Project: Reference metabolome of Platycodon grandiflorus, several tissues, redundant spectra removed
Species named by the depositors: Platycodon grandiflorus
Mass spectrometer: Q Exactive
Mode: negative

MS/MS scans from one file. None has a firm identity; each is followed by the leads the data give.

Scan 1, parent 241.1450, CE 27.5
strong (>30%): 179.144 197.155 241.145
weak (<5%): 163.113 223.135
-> Tentatively the lipid FA 13:2;O2 (C13H22O4, [M-H]-).
Annotated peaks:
  163.113: C11H15O- (C2H6O3 lost)
  179.144: C12H19O- (CH2O3 lost)
  197.155: C12H21O2- (CO2 lost)
  223.135: C13H19O3- (H2O lost)
  241.145: C13H21O4- (precursor)

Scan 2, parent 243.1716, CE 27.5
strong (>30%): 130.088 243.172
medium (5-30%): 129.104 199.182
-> Likely formula C12H24N2O3 ([M-H]-, ion C12H23N2O3-). Class: Carboxylic acids and derivatives.
Annotated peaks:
  129.104: C6H13N2O-
  130.088: C6H12NO2-
  199.182: C11H23N2O- (CO2 lost)
  243.172: C12H23N2O3- (precursor)
Ranked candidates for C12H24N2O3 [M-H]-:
  Leucylleucine, CC(C)CC(N)C(=O)NC(CC(C)C)C(=O)O, p=0.30
  H-Leu-Ile-OH, CCC(C)C(NC(=O)C(N)CC(C)C)C(=O)O, p=0.13
  H-Ile-Leu-OH, CCC(C)C(N)C(=O)NC(CC(C)C)C(=O)O, p=0.05
  Isoleucylisoleucine, CCC(C)C(N)C(=O)NC(C(=O)O)C(C)CC, p=0.04
  other, p=0.48

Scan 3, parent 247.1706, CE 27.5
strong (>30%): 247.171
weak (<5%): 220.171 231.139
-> Likely formula C16H24O2 ([M-H]-, ion C16H23O2-).

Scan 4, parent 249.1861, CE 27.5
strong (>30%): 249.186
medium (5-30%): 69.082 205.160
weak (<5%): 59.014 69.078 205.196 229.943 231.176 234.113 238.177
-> Probably FA 16:3, C16H26O2, as [M-H]-.
Annotated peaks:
  59.014: C2H3O2-
  205.160: C14H21O- (C2H4O lost)
  205.196: C15H25- (CO2 lost)
  231.176: C16H23O- (H2O lost)
  249.186: C16H25O2- (precursor)

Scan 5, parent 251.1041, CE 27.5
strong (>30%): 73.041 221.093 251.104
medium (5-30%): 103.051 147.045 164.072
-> Likely Ser-phe, NC(CO)C(=O)NC(Cc1ccccc1)C(=O)O or a close isomer (C12H16N2O4, [M-H]-). Class: Carboxylic acids and derivatives.
Annotated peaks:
  73.041: C2H5N2O-
  103.051: C3H7N2O2-
  147.045: C9H7O2-
  164.072: C9H10NO2- (C3H5NO2 lost)
  221.093: C11H13N2O3- (CH2O lost)
  251.104: C12H15N2O4- (precursor)
Ranked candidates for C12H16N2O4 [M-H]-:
  Ser-phe, NC(CO)C(=O)NC(Cc1ccccc1)C(=O)O, p=0.89
  other, p=0.11

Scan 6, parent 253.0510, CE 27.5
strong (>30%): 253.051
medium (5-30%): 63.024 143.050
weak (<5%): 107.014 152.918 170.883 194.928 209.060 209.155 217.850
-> The ion is C15H9O4-.

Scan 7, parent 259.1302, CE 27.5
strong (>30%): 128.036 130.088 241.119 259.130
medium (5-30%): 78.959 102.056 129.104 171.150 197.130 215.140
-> [M-H]- of C11H20N2O5; a weak lead is Leu-Glu, CC(C)CC(N)C(=O)NC(CCC(=O)O)C(=O)O or something close to it. Class: Carboxylic acids and derivatives.
Annotated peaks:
  102.056: C4H8NO2-
  128.036: C5H6NO3-
  129.104: C6H13N2O-
  130.088: C6H12NO2-
  171.150: C9H19N2O- (C2O4 lost)
  197.130: C10H17N2O2- (CH2O3 lost)
  215.140: C10H19N2O3- (CO2 lost)
  241.119: C11H17N2O4- (H2O lost)
  259.130: C11H19N2O5- (precursor)
Ranked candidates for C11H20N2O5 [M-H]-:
  Leu-Glu, CC(C)CC(N)C(=O)NC(CCC(=O)O)C(=O)O, p=0.10
  Isoleucylglutamate, CCC(C)C(N)C(=O)NC(CCC(=O)O)C(=O)O, p=0.07
  other, p=0.83

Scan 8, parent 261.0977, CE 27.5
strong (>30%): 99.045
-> Likely formula C11H18O7 ([M-H]-, ion C11H17O7-).
Annotated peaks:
  99.045: C5H7O2-
Ranked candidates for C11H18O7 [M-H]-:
  CC(C)=CC(=O)OC1OC(CO)C(O)C(O)C1O, p=0.08
  CCC=CC(=O)OC1OC(CO)C(O)C(O)C1O (in silico), p=0.03
  other, p=0.89

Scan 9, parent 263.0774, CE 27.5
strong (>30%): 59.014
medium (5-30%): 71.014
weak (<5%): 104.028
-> Likely formula C10H16O8 ([M-H]-, ion C10H15O8-).
Annotated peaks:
  59.014: C2H3O2-
  71.014: C3H3O2-

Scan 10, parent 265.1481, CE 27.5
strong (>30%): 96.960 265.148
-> Likely Dodecyl sulfate, CCCCCCCCCCCCOS(=O)(=O)O or a close isomer (C12H26O4S, [M-H]-). Class: Organic sulfuric acids and derivatives.
Annotated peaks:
  96.960: HO4S-
  265.148: C12H25O4S- (precursor)
Ranked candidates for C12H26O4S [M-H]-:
  Dodecyl sulfate, CCCCCCCCCCCCOS(=O)(=O)O, p=0.71
  other, p=0.29

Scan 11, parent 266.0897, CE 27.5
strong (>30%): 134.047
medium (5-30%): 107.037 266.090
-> Likely Adenosine, Nc1ncnc2c1ncn2C1OC(CO)C(O)C1O (C10H13N5O4, [M-H]-).
Annotated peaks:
  107.037: C4H3N4-
  134.047: C5H4N5- deprotonated adenine
  266.090: C10H12N5O4- (precursor)
Ranked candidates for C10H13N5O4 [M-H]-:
  Adenosine, Nc1ncnc2c1ncn2C1OC(CO)C(O)C1O, p=0.78
  other, p=0.22

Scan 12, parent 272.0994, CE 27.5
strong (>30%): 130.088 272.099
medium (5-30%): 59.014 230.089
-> Candidate ion formulas, none certain: C8H18NO9-, score 0.31. Low-mass fragments fit 59.014 C2H3O2-.

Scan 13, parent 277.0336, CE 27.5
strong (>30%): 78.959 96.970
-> Best ion formula, uncertain: C6H14O10P-.
Annotated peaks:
  78.959: O3P-
  96.970: H2O4P-
Ranked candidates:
  Xylitol 5-phosphate, O=P(O)(O)OCC(O)C(O)C(O)CO as [M+HCOO]-, p=0.21
  O=P(O)(O)OC(O)C(O)C(O)C(O)C(O)CO as [M-H]-, p=0.05
  other, p=0.74

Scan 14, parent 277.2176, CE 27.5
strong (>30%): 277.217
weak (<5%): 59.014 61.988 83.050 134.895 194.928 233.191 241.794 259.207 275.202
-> Best ion formula, uncertain: C18H29O2-. This spectrum alone may not be enough to confirm it.

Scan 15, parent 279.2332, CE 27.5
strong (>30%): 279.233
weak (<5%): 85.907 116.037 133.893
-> The ion is C18H31O2-.

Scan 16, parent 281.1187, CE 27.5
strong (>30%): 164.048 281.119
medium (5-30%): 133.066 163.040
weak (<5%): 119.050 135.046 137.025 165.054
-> [M-H]- of C18H18O3; a weak lead is Obovatol, C=CCc1ccc(Oc2cc(CC=C)cc(O)c2O)cc1 or something close to it. Class: Benzene and substituted derivatives.
Annotated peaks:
  119.050: C8H7O-
  133.066: C9H9O-
  135.046: C8H7O2-
  137.025: C7H5O3-
  163.040: C9H7O3-
  164.048: C9H8O3-•
  281.119: C18H17O3- (precursor)
Ranked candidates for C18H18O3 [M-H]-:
  Obovatol, C=CCc1ccc(Oc2cc(CC=C)cc(O)c2O)cc1, p=0.49
  other, p=0.51

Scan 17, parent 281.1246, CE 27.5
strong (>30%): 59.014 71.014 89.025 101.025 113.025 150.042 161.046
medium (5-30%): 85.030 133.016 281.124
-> Likely formula C11H22O8 ([M-H]-, ion C11H21O8-).
Annotated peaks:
  59.014: C2H3O2-
  71.014: C3H3O2-
  85.030: C4H5O2-
  89.025: C3H5O3-
  101.025: C4H5O3-
  113.025: C5H5O3-
  161.046: C6H9O5-
  281.124: C11H21O8- (precursor)
Ranked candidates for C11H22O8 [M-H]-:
  CC(O)C(O)CCOC1OC(CO)C(O)C(O)C1O, p=0.06
  CC(C)(O)C(O)COC1OC(CO)C(O)C(O)C1O (in silico), p=0.05
  other, p=0.89

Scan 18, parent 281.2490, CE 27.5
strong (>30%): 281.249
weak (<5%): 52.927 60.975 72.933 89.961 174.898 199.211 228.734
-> Best ion formula, uncertain: C18H33O2-.

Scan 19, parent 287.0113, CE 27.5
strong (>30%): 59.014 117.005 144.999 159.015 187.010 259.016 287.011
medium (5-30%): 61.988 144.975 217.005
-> Losses from the precursor: CO to 259.016. Low-mass fragments fit 59.014 C2H3O2-.

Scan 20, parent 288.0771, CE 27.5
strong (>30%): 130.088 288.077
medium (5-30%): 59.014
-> Candidate ion formulas, none certain: C8H20NO6P2-, score 0.71. If right, neutral C8H21NO6P2, [M-H]-. Under C8H20NO6P2-: fragments: 130.088 C6H12NO2-, 59.014 C2H3O2-.

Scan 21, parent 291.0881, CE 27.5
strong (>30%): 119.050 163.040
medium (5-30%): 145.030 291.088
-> Likely formula C15H16O6 ([M-H]-, ion C15H15O6-).
Annotated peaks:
  119.050: C8H7O-
  145.030: C9H5O2-
  163.040: C9H7O3-
  291.088: C15H15O6- (precursor)
Ranked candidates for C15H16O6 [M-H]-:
  O=C(C=Cc1ccc(O)cc1)OC1C(O)C=CC(O)C1O (in silico), p=0.06
  O=C(C=Cc1ccc(O)cc1)OC1C=CC(O)C(O)C1O (in silico), p=0.04
  other, p=0.90

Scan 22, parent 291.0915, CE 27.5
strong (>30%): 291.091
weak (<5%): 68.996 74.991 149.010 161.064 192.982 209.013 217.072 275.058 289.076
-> Candidate ion formulas, none certain: C12H19O6S-, score 0.16.

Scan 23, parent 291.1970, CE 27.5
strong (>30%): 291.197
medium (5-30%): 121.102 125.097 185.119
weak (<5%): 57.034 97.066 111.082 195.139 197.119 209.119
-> Probably FA 18:4;O, C18H28O3, as [M-H]-.
Annotated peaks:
  57.034: C3H5O-
  97.066: C6H9O-
  111.082: C7H11O-
  121.102: C9H13-
  125.097: C8H13O-
  185.119: C10H17O3-
  195.139: C12H19O2- (C6H8O lost)
  197.119: C11H17O3- (C7H10 lost)
  209.119: C12H17O3- (C6H10 lost)
  291.197: C18H27O3- (precursor)

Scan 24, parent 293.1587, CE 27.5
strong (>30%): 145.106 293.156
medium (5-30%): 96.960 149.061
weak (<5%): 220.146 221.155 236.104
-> Candidate ion formulas, none certain: C17H25O2S-, score 0.62. If right, neutral C17H26O2S, [M-H]-. Under C17H25O2S-: main product ions: 221.155 C14H21O2-, 149.061 C9H9O2-, 145.106 C8H17S-.

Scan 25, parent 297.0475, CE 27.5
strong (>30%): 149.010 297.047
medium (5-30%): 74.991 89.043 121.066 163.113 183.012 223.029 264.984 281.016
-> No annotation.

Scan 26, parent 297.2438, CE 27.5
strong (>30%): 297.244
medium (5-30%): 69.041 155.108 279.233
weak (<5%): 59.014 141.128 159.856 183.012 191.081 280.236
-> [M-H]- of C18H34O3; best candidate, uncertain: FA 18:1+1O, CCCCCCCCC1OC1CCCCCCCC(=O)O. Class: Fatty Acyls.
Annotated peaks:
  59.014: C2H3O2-
  141.128: C9H17O-
  155.108: C9H15O2-
  279.233: C18H31O2- (H2O lost)
  297.244: C18H33O3- (precursor)
Ranked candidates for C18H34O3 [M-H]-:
  FA 18:1+1O, CCCCCCCCC1OC1CCCCCCCC(=O)O, p=0.63
  8-(4-heptyloxetan-2-yl)octanoic acid, CCCCCCCC1CC(CCCCCCCC(=O)O)O1, p=0.08
  other, p=0.29

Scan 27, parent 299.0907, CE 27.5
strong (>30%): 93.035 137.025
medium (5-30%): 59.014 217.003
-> Low-mass fragments fit 93.035 C6H5O-, 59.014 C2H3O2-. Possible markers: 93.035 (phenolate).

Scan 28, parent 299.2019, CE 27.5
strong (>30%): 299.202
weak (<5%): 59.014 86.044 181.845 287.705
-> Likely formula C20H28O2 ([M-H]-, ion C20H27O2-).

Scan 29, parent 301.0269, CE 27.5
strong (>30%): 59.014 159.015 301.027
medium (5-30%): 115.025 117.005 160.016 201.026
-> Candidate ion formulas, none certain: C7H14N2O7PS-, score 0.10. Low-mass fragments fit 59.014 C2H3O2-.

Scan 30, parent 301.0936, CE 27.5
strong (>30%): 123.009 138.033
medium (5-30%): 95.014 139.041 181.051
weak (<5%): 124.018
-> [M-H]- of C13H18O8; a weak lead is Tachioside, COc1cc(OC2OC(CO)C(O)C(O)C2O)ccc1O or something close to it. Class: Organooxygen compounds.
Annotated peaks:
  95.014: C5H3O2-
  138.033: C7H6O3-•
  139.041: C7H7O3-
  181.051: C9H9O4-
Ranked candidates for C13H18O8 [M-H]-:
  Tachioside, COc1cc(OC2OC(CO)C(O)C(O)C2O)ccc1O, p=0.18
  Methoxybenzenediol + O-Hex, COc1cc(O)ccc1OC1OC(CO)C(O)C(O)C1O, p=0.05
  other, p=0.77
